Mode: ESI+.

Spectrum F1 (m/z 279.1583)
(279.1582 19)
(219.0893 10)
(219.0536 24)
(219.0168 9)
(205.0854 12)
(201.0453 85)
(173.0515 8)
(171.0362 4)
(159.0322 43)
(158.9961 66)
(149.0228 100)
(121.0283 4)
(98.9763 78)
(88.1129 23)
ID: Probably not a sample metabolite as such: calcium adduct ion, CaC10H27N2O4+. (p = 0.73). RT 3.9 min.

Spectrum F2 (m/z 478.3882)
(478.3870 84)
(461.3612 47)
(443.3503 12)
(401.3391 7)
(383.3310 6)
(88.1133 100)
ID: Ion formula probably C29H52NO4+. RT 4.2 min.

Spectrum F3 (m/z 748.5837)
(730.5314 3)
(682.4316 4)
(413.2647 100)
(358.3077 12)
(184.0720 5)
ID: Formula candidates: C41H83NO8P+ 0.55. The first would be C41H82NO8P as [M+H]+. Under C41H83NO8P+: main product ions: 413.2647 C19H42O7P+, 184.0720 C5H15NO4P+. RT 3.8 min.

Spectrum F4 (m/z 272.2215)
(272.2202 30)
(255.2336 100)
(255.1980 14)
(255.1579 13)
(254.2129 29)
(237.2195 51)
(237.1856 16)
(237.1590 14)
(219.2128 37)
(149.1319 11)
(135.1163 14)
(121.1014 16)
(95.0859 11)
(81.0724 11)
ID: Ion formula probably C15H30NO3+. Much of the strong signal is not assigned to this ion. RT 3.8 min.

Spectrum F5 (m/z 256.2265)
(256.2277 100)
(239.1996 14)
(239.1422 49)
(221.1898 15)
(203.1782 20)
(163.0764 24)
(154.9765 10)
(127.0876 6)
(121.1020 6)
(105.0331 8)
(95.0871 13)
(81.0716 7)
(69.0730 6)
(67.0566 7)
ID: Ion formula probably C15H30NO2+. RT 3.8 min.

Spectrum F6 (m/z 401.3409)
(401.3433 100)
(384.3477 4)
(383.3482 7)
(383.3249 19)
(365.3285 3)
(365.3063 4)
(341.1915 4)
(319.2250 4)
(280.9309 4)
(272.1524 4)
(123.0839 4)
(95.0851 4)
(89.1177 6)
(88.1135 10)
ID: Ion formula probably C27H45O2+. RT 4.2 min.

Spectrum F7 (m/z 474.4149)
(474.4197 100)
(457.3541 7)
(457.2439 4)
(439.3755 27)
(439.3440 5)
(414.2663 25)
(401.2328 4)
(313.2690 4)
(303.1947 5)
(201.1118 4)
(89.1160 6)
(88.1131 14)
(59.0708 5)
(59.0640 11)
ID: Small ions: 88.1131 C5H14N+. RT 3.9 min.

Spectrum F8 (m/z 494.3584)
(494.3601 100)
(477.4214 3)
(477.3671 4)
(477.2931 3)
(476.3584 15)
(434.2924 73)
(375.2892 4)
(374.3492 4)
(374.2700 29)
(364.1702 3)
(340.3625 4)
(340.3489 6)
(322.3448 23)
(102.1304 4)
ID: Ion formula probably C25H53NO6P+. The call may need more than this one scan. RT 3.8 min.

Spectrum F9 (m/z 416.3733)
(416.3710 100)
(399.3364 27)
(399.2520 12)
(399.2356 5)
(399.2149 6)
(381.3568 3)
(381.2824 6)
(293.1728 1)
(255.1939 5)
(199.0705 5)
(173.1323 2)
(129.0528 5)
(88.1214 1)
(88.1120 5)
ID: Small ions: 173.1323 C13H17+, 88.1120 C5H14N+. RT 4.2 min.

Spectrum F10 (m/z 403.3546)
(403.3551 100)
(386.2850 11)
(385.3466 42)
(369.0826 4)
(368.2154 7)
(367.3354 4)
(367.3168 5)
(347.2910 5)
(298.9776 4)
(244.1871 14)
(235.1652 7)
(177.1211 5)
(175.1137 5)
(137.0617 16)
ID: Ion formula probably C27H47O2+. RT 4.0 min.

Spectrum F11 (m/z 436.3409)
(436.3409 100) precursor
(401.3410 4)
(391.2806 41) C24H39O4+ (loss of C2H7N)
(390.3327 4)
(383.3346 3)
(294.2054 5) C17H28NO3+
(279.1548 6)
(278.2071 14)
(261.1510 5)
(249.2026 16)
(206.1509 2)
(167.0329 6) C8H7O4+
(149.0222 31) C8H5O3+
(113.1328 3) C8H17+
ID: Likely formula C26H42O4 ([M+NH4]+, ion C26H46NO4+). Class: Benzene and substituted derivatives. A better scan would help confirm this. (p = 0.87). RT 4.2 min.

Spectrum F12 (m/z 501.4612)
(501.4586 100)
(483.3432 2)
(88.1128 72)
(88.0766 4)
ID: Formula candidates: C29H61N2O4+ 0.20. Small ions: 88.1128 C5H14N+, 88.0766 C4H10NO+. RT 4.1 min.

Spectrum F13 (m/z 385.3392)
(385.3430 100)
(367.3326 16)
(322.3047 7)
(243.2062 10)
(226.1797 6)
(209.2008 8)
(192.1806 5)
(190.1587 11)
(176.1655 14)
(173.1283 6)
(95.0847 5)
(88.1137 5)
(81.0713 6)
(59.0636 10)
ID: Formula candidates: C22H45N2O3+ 0.11. RT 4.0 min.

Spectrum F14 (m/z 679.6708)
(679.6729 24) precursor
(368.3509 4)
(350.3410 100) C23H44NO+
(341.3514 6) C21H45N2O+
(340.3468 6)
(312.3261 13) C20H42NO+
ID: Ion formula probably C43H87N2O3+. A better scan would help confirm this. (p = 0.70). RT 4.4 min.

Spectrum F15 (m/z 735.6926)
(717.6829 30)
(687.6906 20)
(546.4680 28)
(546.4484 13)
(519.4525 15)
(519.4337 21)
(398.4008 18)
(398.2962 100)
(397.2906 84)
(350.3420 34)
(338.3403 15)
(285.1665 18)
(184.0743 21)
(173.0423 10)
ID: Losses from the precursor: H2O to 717.6829, CH4S to 687.6906. RT 4.4 min.

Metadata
Organism or sample type: Homo sapiens
This injection: genotype: ACADM knockdown (shACADM6); strain: GSC 8-11; material: cultured cells
Title: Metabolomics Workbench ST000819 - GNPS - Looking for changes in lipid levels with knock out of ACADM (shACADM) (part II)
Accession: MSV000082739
